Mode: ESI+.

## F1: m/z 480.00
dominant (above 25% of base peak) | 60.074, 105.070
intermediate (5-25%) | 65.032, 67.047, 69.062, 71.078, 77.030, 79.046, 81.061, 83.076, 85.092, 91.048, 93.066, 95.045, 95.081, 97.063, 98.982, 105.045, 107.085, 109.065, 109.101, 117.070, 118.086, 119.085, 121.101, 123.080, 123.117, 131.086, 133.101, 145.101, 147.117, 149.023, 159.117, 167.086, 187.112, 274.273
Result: Likely metal adduct ion. A better scan would help confirm this. RT 17.6 min.

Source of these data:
Organism listed for the study: Water
Study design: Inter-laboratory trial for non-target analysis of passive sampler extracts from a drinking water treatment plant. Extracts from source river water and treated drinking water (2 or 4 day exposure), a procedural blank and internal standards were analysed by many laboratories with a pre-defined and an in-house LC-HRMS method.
Method: in-house method, reversed-phase LC-HRMS
Material: drinking water passive sampler extract
Tags: Network
Repository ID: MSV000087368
